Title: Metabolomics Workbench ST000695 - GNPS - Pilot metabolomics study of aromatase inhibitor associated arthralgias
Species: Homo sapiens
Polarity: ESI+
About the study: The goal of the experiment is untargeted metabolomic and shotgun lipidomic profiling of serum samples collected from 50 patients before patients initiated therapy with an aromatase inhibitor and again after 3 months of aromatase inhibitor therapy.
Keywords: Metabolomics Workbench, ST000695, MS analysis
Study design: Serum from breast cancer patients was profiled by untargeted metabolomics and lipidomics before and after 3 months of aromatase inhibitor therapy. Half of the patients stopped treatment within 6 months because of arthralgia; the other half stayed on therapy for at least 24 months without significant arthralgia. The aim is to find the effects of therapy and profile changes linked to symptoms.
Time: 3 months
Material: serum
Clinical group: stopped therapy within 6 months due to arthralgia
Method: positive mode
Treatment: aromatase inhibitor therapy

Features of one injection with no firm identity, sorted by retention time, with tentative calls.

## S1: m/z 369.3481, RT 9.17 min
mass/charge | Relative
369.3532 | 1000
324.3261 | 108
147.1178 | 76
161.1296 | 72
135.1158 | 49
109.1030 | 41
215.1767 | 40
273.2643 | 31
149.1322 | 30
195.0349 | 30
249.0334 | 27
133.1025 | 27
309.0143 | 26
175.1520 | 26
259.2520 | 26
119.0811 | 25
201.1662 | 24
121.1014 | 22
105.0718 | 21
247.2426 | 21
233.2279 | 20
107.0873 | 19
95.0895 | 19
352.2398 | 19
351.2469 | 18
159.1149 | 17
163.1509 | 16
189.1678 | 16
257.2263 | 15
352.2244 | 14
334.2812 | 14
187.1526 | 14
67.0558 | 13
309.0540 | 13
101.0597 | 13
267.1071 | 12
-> Composition C27H45+; not identified further. This scan alone may not settle the call.

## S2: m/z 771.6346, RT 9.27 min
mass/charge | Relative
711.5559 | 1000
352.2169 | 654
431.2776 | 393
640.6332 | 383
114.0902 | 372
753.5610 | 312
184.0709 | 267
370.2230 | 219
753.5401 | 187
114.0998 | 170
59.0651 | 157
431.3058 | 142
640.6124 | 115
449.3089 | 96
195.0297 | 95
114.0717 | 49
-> Ion C44H88N2O6P+, likely [M+H]+ of C44H87N2O6P; structure open. This scan alone may not settle the call. (p = 0.72).
Annotated peaks: 114.0902 = C6H12NO+; 431.3058 = C22H44N2O4P+; 711.5559 = C41H78NO6P+•

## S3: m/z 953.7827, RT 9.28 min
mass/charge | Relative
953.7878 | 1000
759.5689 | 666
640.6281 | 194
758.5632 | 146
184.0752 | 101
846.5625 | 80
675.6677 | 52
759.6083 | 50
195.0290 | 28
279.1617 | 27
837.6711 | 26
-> Best ion formula, uncertain: C59H105N2O7+. This ion alone may not settle the call.

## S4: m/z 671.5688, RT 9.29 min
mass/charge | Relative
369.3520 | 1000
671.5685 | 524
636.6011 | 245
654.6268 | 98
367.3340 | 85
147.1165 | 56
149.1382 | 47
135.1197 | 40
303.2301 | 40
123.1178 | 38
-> A weak lead: CE 18:2, C45H76O2, [M+Na]+. This scan alone may not settle the call. (p = 0.65).
Annotated peaks: 147.1165 = C11H15+; 369.3520 = C27H45+; 671.5685 = C45H76NaO2+ precursor

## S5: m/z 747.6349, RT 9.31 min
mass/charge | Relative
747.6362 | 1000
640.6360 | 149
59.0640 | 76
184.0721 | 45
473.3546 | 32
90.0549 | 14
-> Best ion formula, uncertain: C42H88N2O6P+.

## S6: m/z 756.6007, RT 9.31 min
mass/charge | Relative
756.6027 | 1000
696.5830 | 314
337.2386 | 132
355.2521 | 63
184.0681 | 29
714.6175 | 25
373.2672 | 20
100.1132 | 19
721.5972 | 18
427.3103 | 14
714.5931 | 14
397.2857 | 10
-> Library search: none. No formula scored well. Losses from the precursor: C2H4O2 to 696.5830. Fragments with one fitting formula: 100.1132 C6H14N+.

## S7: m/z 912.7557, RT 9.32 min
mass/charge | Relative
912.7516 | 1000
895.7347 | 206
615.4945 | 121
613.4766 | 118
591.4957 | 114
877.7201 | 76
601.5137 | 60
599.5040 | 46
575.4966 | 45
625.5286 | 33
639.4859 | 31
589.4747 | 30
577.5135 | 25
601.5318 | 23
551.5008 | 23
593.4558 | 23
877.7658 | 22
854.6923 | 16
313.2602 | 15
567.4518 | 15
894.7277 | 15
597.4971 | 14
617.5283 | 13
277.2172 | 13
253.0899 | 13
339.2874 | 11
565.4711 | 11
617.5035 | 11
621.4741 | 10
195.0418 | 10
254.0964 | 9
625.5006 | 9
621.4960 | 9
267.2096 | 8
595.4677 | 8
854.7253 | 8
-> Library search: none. No formula scored well. Losses from the precursor: NH3 to 895.7347, H2O + NH3 to 877.7201.

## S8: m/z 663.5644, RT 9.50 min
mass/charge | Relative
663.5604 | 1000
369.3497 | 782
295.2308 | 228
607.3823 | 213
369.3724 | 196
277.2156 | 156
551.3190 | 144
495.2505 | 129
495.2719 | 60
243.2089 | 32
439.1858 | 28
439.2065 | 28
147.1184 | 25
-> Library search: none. Ranked ion formulas (unconfirmed): C40H75N2O5+ (score 0.13, explains 49%).

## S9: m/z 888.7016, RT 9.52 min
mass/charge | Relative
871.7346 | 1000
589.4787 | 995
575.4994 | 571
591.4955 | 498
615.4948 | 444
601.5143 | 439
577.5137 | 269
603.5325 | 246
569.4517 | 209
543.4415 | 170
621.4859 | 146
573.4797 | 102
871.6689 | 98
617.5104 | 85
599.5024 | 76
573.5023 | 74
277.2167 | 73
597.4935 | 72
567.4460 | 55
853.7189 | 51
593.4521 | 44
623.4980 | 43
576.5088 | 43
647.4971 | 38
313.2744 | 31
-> Composition C57H94NO6+; not identified further. Class: Glycerolipids. (p = 0.98).
Annotated peaks: 277.2167 = C18H29O2+; 543.4415 = C35H59O4+; 573.5023 = C41H65O+; 575.4994 = C37H67O4+; 589.4787 = C37H65O5+; 591.4955 = C37H67O5+; 593.4521 = C39H61O4+; 599.5024 = C39H67O4+; 603.5325 = C39H71O4+; 615.4948 = C39H67O5+; 617.5104 = C39H69O5+; 621.4859 = C41H65O4+

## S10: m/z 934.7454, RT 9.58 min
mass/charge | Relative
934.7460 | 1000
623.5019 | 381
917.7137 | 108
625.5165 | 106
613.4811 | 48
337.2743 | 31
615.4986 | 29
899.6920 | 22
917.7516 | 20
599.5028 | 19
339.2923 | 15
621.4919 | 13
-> Ion C59H100NO7+, likely [M+NH4]+ of C59H96O7; structure open. Class: Glycerolipids. (p = 0.89).
Annotated peaks: 337.2743 = C21H37O3+; 599.5028 = C39H67O4+; 613.4811 = C39H65O5+; 615.4986 = C39H67O5+; 623.5019 = C41H67O4+; 625.5165 = C41H69O4+; 934.7460 = C59H100NO7+ precursor

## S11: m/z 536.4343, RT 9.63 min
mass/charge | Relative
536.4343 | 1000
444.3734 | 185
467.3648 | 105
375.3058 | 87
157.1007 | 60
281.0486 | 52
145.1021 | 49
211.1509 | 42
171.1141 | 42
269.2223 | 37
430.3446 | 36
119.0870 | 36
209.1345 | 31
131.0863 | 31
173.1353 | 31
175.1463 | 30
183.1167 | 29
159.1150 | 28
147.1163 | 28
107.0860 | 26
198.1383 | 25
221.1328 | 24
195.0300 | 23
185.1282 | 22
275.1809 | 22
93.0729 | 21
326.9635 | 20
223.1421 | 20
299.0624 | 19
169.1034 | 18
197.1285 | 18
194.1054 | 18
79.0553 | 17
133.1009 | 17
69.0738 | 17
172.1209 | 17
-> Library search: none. No formula scored well. Fragments with one fitting formula: 157.1007 C12H13+, 147.1163 C11H15+, 145.1021 C11H13+, 133.1009 C10H13+, 131.0863 C10H11+, 107.0860 C8H11+, 79.0553 C6H7+.

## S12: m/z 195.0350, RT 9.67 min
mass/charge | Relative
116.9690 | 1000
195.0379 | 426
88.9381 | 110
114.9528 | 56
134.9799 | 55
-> Likely inorganic or metal-containing ion. (p = 0.80)

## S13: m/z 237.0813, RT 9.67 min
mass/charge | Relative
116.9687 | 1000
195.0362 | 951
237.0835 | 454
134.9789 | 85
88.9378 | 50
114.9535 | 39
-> Probably not a sample metabolite as such: calcium adduct ion, CaC8H21O3S+. (p = 0.93)

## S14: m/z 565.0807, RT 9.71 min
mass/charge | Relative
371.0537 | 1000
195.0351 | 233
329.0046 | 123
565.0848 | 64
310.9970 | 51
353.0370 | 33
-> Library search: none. Ranked ion formulas (unconfirmed): C16H27N2O16P2+ (score 0.22, explains 95%).

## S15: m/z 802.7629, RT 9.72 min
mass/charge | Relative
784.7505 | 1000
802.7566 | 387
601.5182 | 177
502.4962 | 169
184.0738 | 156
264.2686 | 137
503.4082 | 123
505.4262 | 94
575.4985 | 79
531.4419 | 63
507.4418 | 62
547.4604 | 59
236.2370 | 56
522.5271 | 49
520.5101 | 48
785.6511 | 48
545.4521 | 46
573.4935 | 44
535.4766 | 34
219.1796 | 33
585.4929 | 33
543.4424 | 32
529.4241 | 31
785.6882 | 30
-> Ion C52H100NO4+, likely [M+H]+ of C52H99NO4; structure open. (p = 0.85).
Ranked candidates for C52H99NO4 [M+H]+: CCCCCCCCC=CCCCCCCCC(=O)OCC(NC(=O)CCCCCCCCCCCCCCC)C(O)C=CCCCCCCCCCCCCC 52%; CCCCCCCCC=CCCCCCCCC(=O)NC(COC(=O)CCCCCCCCCCCCCCC)C(O)C=CCCCCCCCCCCCCC 16%; something else 32%
Annotated peaks: 184.0738 = C9H12O4+•; 236.2370 = C16H30N+; 264.2686 = C18H34N+; 502.4962 = C34H64NO+; 505.4262 = C32H57O4+; 507.4418 = C32H59O4+; 520.5101 = C34H66NO2+; 522.5271 = C34H68NO2+; 784.7505 = C52H98NO3+ (loss of H2O); 802.7566 = C52H100NO4+ precursor

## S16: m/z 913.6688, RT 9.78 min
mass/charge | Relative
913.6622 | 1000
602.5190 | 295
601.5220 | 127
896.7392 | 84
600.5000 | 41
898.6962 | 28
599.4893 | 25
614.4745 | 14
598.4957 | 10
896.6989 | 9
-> Best ion formula, uncertain: C57H94KO6+.
Annotated peaks: 600.5000 = C41H69K+•; 601.5220 = C39H69O4+; 602.5190 = C41H71K+•; 913.6622 = C57H94KO6+ precursor
